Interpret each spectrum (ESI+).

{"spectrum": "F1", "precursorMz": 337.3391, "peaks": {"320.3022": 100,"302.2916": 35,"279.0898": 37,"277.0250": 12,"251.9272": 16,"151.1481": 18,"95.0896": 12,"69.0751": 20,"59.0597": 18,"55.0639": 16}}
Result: Fragments with one fitting formula: 59.0597 C2H7N2+. No confident formula. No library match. tR 3.8 min.

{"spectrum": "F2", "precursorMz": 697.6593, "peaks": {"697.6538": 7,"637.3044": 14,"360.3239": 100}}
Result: Best ion formula, uncertain: C44H86N2NaO2+. This scan alone may not settle the call. tR 4.4 min.
Assigned peaks: m/z 697.6538 C44H86N2NaO2+ (precursor); m/z 360.3239 C22H43NNaO+

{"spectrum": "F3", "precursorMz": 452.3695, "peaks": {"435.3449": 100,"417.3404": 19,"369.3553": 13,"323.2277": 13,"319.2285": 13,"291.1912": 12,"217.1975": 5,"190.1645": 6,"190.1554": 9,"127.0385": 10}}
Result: Mass differences fit NH3 to 435.3449. Candidate ion formulas, none certain: C22H50N3O6+, score 0.16. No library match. tR 4.8 min.

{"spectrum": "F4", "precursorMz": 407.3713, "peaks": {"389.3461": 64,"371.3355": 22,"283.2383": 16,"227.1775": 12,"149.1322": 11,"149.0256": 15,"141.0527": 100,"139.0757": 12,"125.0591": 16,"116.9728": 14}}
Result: Fragments with one fitting formula: 149.1322 C11H17+. No confident formula. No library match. tR 4.8 min.

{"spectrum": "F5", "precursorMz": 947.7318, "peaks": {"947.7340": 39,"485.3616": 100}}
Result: Ion C58H100NaO8+, likely [2M+Na]+ of C29H50O4; structure open. Another ion of the same compound would help confirm this. tR 4.9 min.

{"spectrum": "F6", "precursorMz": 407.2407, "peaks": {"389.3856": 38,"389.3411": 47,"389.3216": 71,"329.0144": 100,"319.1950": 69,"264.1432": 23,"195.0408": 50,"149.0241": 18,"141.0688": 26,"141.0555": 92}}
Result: Fragments with one fitting formula: 141.0555 C7H9O3+. No confident formula. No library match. tR 4.6 min.

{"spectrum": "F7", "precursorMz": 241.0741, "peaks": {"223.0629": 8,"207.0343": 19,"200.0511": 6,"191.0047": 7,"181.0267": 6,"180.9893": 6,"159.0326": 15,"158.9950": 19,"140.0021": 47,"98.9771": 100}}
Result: Likely metal adduct ion. tR 3.9 min.

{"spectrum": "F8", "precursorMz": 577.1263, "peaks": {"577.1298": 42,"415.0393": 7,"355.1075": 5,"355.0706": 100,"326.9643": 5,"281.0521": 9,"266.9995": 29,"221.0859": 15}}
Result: Likely siloxane background ion. tR 3.9 min.

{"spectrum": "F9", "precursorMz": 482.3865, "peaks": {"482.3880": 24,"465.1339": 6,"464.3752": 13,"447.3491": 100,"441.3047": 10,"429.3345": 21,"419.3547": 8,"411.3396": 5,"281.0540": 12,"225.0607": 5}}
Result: Mass differences fit H2O to 464.3752, H2O + NH3 to 447.3491. Candidate ion formulas, none certain: C28H52NO5+, score 0.79. The first would be C28H51NO5 as [M+H]+. Under C28H52NO5+: main product ions: 464.3752 C28H50NO4+, 447.3491 C28H47O4+, 429.3345 C28H45O3+, 419.3547 C27H47O3+. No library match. tR 4.7 min.

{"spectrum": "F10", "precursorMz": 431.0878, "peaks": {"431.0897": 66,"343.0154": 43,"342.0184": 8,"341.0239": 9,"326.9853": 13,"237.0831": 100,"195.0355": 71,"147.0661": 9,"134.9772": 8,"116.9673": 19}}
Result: No confident formula. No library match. tR 4.7 min.

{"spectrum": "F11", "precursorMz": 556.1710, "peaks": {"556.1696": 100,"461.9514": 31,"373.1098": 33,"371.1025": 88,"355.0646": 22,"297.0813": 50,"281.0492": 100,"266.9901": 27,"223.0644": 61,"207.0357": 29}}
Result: Likely siloxane background ion. This scan alone may not settle the call. tR 4.3 min.

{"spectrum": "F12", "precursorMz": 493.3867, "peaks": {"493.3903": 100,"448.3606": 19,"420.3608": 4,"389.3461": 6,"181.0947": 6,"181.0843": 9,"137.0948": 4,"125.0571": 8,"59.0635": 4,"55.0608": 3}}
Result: No confident formula. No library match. tR 4.8 min.

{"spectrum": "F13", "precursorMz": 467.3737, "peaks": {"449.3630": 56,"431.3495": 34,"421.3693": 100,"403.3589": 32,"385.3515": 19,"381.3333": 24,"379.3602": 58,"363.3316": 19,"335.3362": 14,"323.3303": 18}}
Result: Mass differences fit H2O to 449.3630, CH2O2 to 421.3693, CH2O2 + H2O to 403.3589. No confident formula. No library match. tR 5.1 min.

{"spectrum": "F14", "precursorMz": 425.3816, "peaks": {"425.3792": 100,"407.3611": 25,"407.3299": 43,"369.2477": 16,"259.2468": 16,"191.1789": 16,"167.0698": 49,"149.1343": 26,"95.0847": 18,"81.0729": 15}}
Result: No confident formula. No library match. tR 3.7 min.

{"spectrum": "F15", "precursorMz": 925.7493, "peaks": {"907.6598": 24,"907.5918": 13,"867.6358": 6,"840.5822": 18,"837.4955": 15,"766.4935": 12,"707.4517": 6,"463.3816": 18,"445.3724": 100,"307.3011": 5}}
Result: Composition C58H101O8+; not identified further. Another ion of the same compound would help confirm this. tR 5.0 min.

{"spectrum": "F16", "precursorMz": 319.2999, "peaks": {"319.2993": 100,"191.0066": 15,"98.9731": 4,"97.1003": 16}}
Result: Best ion formula, uncertain: C22H39O+. Another ion of the same compound would help confirm this. tR 3.8 min.

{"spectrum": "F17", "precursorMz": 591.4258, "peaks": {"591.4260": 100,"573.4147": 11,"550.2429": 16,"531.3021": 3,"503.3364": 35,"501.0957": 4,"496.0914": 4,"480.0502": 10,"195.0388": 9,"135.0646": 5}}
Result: Best ion formula, uncertain: C35H59O7+. tR 4.3 min.
Assigned peaks: m/z 591.4260 C35H59O7+ (precursor); m/z 573.4147 C35H57O6+ loss of H2O; m/z 503.3364 C30H47O6+ loss of C5H12O; m/z 135.0646 C5H11O4+

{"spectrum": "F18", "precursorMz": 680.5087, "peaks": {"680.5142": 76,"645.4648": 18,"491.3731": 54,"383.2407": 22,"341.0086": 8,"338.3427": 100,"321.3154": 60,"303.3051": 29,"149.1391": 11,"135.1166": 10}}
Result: Fragments with one fitting formula: 149.1391 C5H17N4O+, 135.1166 C10H15+. No confident formula. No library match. tR 4.4 min.

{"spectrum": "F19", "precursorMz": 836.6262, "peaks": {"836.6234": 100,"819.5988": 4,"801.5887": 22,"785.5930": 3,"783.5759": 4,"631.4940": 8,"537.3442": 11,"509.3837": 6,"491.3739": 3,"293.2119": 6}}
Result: Mass differences fit NH3 to 819.5988, H2O + NH3 to 801.5887. No confident formula. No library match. tR 5.0 min.

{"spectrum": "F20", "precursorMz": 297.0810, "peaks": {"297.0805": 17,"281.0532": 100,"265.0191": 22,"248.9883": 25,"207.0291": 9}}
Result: Likely siloxane background ion. tR 3.9 min.

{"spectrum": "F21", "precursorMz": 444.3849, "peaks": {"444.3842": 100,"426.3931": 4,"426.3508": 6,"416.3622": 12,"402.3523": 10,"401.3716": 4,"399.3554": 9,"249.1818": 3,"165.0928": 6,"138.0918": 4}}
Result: Fragments with one fitting formula: 138.0918 C8H12NO+. No confident formula. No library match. tR 4.6 min.

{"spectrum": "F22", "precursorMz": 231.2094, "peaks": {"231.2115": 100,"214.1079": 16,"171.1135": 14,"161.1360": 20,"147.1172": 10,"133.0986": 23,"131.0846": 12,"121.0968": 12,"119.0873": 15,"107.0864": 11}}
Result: Best ion formula, uncertain: C17H27+. Possibly formed in the source. tR 4.2 min.

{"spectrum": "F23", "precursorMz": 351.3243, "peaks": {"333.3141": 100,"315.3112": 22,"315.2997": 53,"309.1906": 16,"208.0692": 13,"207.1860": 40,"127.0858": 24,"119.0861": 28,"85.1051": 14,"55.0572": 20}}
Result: Mass differences fit H2O to 333.3141. Fragments with one fitting formula: 119.0861 C9H11+. No confident formula. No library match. tR 3.9 min.

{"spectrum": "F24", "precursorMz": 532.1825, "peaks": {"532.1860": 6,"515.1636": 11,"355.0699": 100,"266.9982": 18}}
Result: Likely siloxane background ion. tR 4.5 min.

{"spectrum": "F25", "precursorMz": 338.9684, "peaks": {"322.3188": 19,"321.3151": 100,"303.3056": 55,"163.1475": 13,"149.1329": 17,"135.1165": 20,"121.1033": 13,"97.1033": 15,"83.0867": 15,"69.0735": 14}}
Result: Fragments with one fitting formula: 135.1165 C10H15+. No confident formula. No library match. tR 4.4 min.

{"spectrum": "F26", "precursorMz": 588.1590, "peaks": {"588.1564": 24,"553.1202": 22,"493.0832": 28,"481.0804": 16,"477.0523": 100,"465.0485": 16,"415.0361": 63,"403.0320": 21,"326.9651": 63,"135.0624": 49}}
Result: Mass differences fit H2O + NH3 to 553.1202. No confident formula. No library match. tR 3.7 min.

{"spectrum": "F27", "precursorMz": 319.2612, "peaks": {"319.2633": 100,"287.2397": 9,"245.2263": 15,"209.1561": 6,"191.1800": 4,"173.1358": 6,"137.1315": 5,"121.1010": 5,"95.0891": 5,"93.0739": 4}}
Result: Best ion formula, uncertain: C21H35O2+. This scan alone may not settle the call. tR 3.9 min.

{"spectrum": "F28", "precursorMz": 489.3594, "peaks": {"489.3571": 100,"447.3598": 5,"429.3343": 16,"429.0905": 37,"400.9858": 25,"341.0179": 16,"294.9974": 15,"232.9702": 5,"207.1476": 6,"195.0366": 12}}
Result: Best ion formula, uncertain: C30H49O5+. Another ion of the same compound would help confirm this. tR 4.2 min.

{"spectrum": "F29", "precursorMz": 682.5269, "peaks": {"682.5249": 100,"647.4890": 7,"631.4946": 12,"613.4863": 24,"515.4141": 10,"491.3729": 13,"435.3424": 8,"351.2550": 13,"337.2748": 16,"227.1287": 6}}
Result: Mass differences fit H2O + NH3 to 647.4890. No confident formula. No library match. tR 4.5 min.

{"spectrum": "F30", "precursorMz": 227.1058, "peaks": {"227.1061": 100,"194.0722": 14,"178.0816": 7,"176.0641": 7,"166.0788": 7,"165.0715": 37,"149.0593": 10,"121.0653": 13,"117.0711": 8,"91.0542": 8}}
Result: Best ion formula, uncertain: C15H15O2+. This spectrum alone may not be enough to confirm it. tR 3.6 min.

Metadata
Organism listed for the study: Homo sapiens/Rattus norvegicus
Sample: method: QTOF positive mode
Dataset: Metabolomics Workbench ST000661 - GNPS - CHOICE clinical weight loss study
